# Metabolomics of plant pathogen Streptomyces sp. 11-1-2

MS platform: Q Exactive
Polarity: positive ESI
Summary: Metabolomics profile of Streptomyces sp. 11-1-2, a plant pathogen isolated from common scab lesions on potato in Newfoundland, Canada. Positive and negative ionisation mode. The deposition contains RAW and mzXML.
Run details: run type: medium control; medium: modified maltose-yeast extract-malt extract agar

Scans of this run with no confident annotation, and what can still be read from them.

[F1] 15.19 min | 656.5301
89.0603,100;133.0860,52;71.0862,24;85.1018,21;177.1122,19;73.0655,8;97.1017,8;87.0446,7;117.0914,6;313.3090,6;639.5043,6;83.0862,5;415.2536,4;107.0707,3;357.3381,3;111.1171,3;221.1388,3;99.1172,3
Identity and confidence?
[M+NH4]+ of C34H70O10; a weak lead is CCCCCCCCCCCCCCCCOCCOCCOCCOCCOCCOCCOCCOCCOCCO or something close to it. Class: Organooxygen compounds.
Chance of each structure for C34H70O10 [M+NH4]+: CCCCCCCCCCCCCCCCOCCOCCOCCOCCOCCOCCOCCOCCOCCO (0.66); other (0.34)
Peak assignments: 639.5043: C34H71O10+ (loss of NH3); 117.0914: C6H13O2+; 97.1017: C7H13+; 87.0446: C4H7O2+; 85.1018: C6H13+; 83.0862: C6H11+; 73.0655: C4H9O+; 71.0862: C5H11+

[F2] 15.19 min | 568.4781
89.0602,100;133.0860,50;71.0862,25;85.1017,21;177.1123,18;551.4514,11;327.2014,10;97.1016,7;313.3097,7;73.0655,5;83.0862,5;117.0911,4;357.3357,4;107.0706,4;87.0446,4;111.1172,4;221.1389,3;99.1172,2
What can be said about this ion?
[M+NH4]+ of C30H62O8; a weak lead is CCCCCCCCCCCCCCCCOCCOCCOCCOCCOCCOCCOCCO or something close to it. Class: Organooxygen compounds.
Chance of each structure for C30H62O8 [M+NH4]+: CCCCCCCCCCCCCCCCOCCOCCOCCOCCOCCOCCOCCO (0.69); other (0.31)
Peak assignments: 551.4514: C30H63O8+ (loss of NH3); 327.2014: C14H31O8+; 117.0911: C6H13O2+; 97.1016: C7H13+; 85.1017: C6H13+; 83.0862: C6H11+; 73.0655: C4H9O+; 71.0862: C5H11+

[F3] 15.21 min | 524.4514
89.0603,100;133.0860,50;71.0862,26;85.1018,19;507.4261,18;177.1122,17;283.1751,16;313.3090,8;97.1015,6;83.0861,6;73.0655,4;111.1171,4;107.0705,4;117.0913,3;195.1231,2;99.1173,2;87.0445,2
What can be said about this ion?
[M+NH4]+ of C28H58O7; a weak lead is CCCCCCCCCCCCCCCCOCCOCCOCCOCCOCCOCCO or something close to it. Class: Organooxygen compounds.
Chance of each structure for C28H58O7 [M+NH4]+: CCCCCCCCCCCCCCCCOCCOCCOCCOCCOCCOCCO (0.56); other (0.44)
Peak assignments: 507.4261: C28H59O7+ (loss of NH3); 283.1751: C12H27O7+; 111.1171: C8H15+; 97.1015: C7H13+; 85.1018: C6H13+; 83.0861: C6H11+; 73.0655: C4H9O+; 71.0862: C5H11+

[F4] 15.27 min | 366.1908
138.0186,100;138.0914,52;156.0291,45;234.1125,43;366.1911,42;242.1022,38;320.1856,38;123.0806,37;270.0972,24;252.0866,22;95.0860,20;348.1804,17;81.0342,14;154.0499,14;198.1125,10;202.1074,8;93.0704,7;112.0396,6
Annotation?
[M+H]+ of C19H27NO6; a weak lead is Harzianic acid, CCCC=CC=CC(O)=C1C(=O)C(CC(O)(C(=O)O)C(C)C)N(C)C1=O or something close to it.
Chance of each structure for C19H27NO6 [M+H]+: Harzianic acid, CCCC=CC=CC(O)=C1C(=O)C(CC(O)(C(=O)O)C(C)C)N(C)C1=O (0.36); other (0.64)
Peak assignments: 366.1911: C19H28NO6+ precursor; 348.1804: C19H26NO5+ (loss of H2O); 320.1856: C18H26NO4+ (loss of CH2O2); 270.0972: C12H16NO6+ (loss of C7H12); 252.0866: C12H14NO5+; 242.1022: C11H16NO5+; 234.1125: C13H16NO3+; 202.1074: C9H16NO4+; 198.1125: C10H16NO3+; 156.0291: C6H6NO4+; 154.0499: C7H8NO3+; 138.0914: C8H12NO+; 138.0186: C6H4NO3+; 123.0806: C8H11O+; 112.0396: C5H6NO2+; 95.0860: C7H11+; 93.0704: C7H9+; 81.0342: C5H5O+

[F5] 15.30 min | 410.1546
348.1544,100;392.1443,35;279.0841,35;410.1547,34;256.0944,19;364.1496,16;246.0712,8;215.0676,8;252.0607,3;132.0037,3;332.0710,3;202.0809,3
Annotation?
Precursor loses H2O to 392.1443, CH2O2 to 364.1496.

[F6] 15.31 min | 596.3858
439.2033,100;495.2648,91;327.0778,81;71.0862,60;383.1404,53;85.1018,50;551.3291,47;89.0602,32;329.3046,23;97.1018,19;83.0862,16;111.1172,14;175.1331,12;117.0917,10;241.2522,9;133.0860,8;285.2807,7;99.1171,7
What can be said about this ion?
Precursor loses C2H7N to 551.3291. Low-mass fragments fit 133.0860 C6H13O3+, 117.0917 C6H13O2+, 111.1172 C8H15+, 99.1171 C7H15+, 97.1018 C7H13+, 89.0602 C4H9O2+, 85.1018 C6H13+, 83.0862 C6H11+, 71.0862 C5H11+. Commonly read as 89.0602 (polyethylene glycol unit), though other structures fit.

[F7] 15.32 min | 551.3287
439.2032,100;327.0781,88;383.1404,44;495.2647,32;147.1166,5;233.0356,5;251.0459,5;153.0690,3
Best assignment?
[M+H]+ of C34H47O4P; best candidate, uncertain: bis(2,4-ditert-butylphenyl) phenyl phosphate, CC(C)(C)c1ccc(OP(=O)(Oc2ccccc2)Oc2ccc(C(C)(C)C)cc2C(C)(C)C)c(C(C)(C)C)c1. Class: Organic phosphoric acids and derivatives.
Chance of each structure for C34H47O4P [M+H]+: bis(2,4-ditert-butylphenyl) phenyl phosphate, CC(C)(C)c1ccc(OP(=O)(Oc2ccccc2)Oc2ccc(C(C)(C)C)cc2C(C)(C)C)c(C(C)(C)C)c1 (0.54); other (0.46)
Peak assignments: 439.2032: C26H32O4P+; 383.1404: C22H24O4P+; 327.0781: C18H16O4P+; 147.1166: C11H15+

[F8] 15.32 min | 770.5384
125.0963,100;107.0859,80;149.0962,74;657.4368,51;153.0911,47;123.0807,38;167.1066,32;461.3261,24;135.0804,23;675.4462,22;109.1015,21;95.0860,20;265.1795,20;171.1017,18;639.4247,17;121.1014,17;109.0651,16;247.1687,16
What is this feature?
Likely formula C42H72O11 ([M+NH4]+, ion C42H76NO11+).
Peak assignments: 675.4462: C39H63O9+ (loss of C3H13NO2); 657.4368: C39H61O8+; 639.4247: C39H59O7+; 461.3261: C28H45O5+; 265.1795: C16H25O3+; 247.1687: C16H23O2+; 171.1017: C9H15O3+; 167.1066: C10H15O2+; 153.0911: C9H13O2+; 149.0962: C10H13O+; 135.0804: C9H11O+; 125.0963: C8H13O+; 123.0807: C8H11O+; 121.1014: C9H13+; 109.1015: C8H13+; 109.0651: C7H9O+; 107.0859: C8H11+; 95.0860: C7H11+

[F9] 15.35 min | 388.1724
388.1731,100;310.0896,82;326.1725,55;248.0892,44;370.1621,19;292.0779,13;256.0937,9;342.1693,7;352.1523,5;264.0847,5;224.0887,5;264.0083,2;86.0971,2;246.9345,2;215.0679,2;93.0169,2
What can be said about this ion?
Composition C19H27NNaO6+; not identified further.
Peak assignments: 388.1731: C19H27NNaO6+ precursor; 370.1621: C19H25NNaO5+ (loss of H2O); 342.1693: C18H25NNaO4+ (loss of CH2O2); 326.1725: C18H25NNaO3+ (loss of CH2O3); 264.0847: C11H15NNaO5+; 256.0937: C12H16O6+•; 248.0892: C11H15NNaO4+; 224.0887: C9H15NNaO4+

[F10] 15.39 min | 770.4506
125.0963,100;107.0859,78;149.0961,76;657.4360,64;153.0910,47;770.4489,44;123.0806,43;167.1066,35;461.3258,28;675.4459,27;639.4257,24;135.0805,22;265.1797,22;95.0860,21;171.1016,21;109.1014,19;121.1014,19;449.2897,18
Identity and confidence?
Low-mass fragments fit 171.1016 C9H15O3+, 149.0961 C10H13O+, 135.0805 C9H11O+, 125.0963 C8H13O+, 123.0806 C8H11O+, 121.1014 C9H13+, 109.1014 C8H13+, 107.0859 C8H11+, 95.0860 C7H11+.

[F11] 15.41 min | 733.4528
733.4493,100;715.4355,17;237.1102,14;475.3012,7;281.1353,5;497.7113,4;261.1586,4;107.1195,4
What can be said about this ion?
Best ion formula, uncertain: C39H66NaO11+. This ion alone may not settle the call.

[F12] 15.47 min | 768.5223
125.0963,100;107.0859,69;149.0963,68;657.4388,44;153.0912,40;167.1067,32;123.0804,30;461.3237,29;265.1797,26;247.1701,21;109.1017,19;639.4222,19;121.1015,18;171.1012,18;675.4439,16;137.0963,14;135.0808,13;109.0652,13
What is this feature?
Low-mass fragments fit 149.0963 C10H13O+, 137.0963 C9H13O+, 135.0808 C9H11O+, 125.0963 C8H13O+, 123.0804 C8H11O+, 121.1015 C9H13+, 109.1017 C8H13+, 109.0652 C7H9O+, 107.0859 C8H11+.

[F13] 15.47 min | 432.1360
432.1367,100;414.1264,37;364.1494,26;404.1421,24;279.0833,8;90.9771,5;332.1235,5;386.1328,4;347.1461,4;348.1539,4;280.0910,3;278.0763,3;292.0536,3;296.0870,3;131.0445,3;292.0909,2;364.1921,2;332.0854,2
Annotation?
Precursor loses H2O to 414.1264, CO to 404.1421.

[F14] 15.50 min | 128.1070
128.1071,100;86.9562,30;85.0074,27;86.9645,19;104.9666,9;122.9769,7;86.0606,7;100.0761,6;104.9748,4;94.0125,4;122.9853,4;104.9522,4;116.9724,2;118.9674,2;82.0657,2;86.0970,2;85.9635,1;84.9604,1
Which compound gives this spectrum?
Best ion formula, uncertain: C7H14NO+.

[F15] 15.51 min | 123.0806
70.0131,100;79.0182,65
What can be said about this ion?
Likely formula C8H10O ([M+H]+, ion C8H11O+). Much of the strong signal is not assigned to this ion.

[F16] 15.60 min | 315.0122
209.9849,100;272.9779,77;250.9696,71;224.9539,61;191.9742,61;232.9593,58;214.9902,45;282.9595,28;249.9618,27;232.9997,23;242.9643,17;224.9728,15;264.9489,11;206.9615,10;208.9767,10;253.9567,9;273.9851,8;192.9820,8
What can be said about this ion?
Reads as inorganic or metal-containing ion.

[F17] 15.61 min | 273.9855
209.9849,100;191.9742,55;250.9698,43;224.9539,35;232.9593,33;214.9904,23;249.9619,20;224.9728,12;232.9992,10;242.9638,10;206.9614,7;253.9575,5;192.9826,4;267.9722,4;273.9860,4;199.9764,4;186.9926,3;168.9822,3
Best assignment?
Reads as inorganic or metal-containing ion.

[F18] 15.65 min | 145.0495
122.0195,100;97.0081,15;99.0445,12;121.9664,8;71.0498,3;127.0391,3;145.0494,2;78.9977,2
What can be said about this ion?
Composition C6H9O4+; not identified further. Much of the strong signal is not assigned to this ion.

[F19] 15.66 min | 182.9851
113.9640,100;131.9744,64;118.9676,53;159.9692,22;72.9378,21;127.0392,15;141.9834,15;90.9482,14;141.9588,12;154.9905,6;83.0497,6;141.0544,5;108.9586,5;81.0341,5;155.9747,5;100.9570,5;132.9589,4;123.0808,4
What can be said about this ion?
Reads as inorganic or metal-containing ion.

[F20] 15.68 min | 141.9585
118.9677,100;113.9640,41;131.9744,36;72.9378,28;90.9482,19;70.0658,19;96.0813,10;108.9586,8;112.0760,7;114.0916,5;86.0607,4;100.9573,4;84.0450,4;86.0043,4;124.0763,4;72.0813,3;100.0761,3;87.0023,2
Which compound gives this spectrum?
Probably not a sample metabolite as such: chromium adduct ion, CrC2H4NO3+.

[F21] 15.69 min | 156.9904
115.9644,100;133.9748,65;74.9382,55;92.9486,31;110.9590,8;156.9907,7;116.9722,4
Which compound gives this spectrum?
Reads as inorganic or metal-containing ion.

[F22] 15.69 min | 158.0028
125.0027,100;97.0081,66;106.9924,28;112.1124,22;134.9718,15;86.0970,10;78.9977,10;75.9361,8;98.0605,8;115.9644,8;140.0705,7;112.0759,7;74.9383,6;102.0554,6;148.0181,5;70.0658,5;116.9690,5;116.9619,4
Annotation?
Unassigned.

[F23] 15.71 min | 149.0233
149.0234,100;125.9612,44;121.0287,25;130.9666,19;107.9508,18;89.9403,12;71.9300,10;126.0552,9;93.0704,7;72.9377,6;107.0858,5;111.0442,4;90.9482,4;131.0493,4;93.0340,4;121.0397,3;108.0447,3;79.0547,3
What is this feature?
Reads as inorganic or metal-containing ion.

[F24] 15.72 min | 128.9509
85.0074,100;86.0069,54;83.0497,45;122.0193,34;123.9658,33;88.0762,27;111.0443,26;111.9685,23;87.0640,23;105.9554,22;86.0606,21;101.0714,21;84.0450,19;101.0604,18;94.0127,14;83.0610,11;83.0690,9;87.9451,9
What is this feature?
Not annotated.

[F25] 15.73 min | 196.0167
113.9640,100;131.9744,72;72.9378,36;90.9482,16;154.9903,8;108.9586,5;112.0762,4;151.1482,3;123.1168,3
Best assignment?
Reads as inorganic or metal-containing ion.
